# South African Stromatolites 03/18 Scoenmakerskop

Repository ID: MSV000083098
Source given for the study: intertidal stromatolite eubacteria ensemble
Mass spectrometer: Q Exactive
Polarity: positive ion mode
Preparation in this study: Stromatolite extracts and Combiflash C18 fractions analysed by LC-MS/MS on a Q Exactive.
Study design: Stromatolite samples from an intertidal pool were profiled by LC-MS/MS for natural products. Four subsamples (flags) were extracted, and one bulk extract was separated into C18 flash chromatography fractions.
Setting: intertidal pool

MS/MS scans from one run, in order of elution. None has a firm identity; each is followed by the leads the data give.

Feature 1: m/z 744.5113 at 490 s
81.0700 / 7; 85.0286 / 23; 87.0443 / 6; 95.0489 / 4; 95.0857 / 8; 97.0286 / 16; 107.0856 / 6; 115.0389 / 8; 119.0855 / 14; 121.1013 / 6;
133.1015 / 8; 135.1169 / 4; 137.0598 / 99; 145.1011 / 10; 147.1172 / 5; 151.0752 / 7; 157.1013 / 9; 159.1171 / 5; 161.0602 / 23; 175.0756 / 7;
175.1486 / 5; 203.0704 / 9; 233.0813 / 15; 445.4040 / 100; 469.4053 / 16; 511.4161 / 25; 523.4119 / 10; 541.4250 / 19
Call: Fragments with one fitting formula: 157.1013 C12H13+, 145.1011 C11H13+, 119.0855 C9H11+, 97.0286 C5H5O2+, 85.0286 C4H5O2+.

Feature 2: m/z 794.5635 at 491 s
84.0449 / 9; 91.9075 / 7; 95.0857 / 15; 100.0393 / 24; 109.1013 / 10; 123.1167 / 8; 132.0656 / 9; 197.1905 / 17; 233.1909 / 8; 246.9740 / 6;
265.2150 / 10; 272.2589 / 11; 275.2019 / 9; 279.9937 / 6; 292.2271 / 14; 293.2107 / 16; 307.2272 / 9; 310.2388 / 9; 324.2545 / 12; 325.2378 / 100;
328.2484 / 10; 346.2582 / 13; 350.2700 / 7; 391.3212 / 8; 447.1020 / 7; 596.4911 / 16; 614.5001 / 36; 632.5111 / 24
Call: Neutral losses: C6H10O5 to 632.5111, C6H12O6 to 614.5001. Fragments with one fitting formula: 132.0656 C5H10NO3+, 109.1013 C8H13+, 100.0393 C4H6NO2+, 95.0857 C7H11+, 84.0449 C4H6NO+.

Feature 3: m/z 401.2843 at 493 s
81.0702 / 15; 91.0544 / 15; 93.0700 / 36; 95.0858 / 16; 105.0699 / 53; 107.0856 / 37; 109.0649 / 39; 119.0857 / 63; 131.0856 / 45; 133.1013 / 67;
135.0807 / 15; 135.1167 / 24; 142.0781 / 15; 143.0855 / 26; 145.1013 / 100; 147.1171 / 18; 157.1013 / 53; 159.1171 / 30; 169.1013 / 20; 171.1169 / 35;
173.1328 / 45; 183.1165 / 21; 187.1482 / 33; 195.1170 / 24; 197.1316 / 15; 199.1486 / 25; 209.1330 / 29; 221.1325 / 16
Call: Best ion formula, uncertain: C29H37O+. This ion alone may not settle the call. (p = 0.84)

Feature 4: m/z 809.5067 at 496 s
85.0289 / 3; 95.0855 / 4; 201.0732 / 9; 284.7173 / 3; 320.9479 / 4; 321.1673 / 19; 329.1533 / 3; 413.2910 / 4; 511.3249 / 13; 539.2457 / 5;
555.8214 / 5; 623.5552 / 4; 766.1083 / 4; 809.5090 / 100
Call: Fragments with one fitting formula: 95.0855 C7H11+, 85.0289 C4H5O2+.

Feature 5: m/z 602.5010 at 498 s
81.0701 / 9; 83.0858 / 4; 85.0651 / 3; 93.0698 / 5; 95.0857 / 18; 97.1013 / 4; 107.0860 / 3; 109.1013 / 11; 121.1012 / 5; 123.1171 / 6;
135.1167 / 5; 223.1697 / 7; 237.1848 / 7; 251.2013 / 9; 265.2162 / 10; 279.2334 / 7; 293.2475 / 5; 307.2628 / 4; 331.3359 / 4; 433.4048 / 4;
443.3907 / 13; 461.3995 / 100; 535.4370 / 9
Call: Fragments with one fitting formula: 123.1171 C9H15+, 121.1012 C9H13+, 109.1013 C8H13+, 95.0857 C7H11+, 81.0701 C6H9+.

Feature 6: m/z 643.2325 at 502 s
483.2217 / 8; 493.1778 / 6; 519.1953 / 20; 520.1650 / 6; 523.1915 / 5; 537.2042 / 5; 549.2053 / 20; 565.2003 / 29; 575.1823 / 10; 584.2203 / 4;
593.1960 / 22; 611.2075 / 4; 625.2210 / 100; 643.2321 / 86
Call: Neutral losses: H2O to 625.2210. Ranked ion formulas (unconfirmed): C26H40N2NaO15+ 0.09.

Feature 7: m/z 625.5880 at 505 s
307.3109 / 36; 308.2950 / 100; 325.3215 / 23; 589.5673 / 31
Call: Neutral losses: 2 H2O to 589.5673. Tentatively CCCCCCC(O)CCCCCCCCCCC(=O)NCCNC(=O)CCCCCCCCCCC(O)CCCCCC or a related isomer (C38H76N2O4, [M+H]+). Likely class: Fatty Acyls. (p = 0.55).
Candidates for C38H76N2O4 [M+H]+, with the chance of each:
  CCCCCCC(O)CCCCCCCCCCC(=O)NCCNC(=O)CCCCCCCCCCC(O)CCCCCC (0.55)
  other (0.45)

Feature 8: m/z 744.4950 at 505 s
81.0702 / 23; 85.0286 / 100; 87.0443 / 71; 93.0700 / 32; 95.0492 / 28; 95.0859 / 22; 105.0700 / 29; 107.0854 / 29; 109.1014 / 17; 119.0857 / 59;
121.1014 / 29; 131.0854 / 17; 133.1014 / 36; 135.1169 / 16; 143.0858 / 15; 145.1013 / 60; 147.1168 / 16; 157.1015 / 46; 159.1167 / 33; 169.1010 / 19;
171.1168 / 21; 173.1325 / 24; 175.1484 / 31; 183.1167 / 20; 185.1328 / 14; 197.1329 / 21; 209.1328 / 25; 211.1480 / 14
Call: Fragments with one fitting formula: 157.1015 C12H13+, 145.1013 C11H13+, 119.0857 C9H11+, 87.0443 C4H7O2+, 85.0286 C4H5O2+. Ranked ion formulas (unconfirmed): C45H66N3O6+ 0.09.
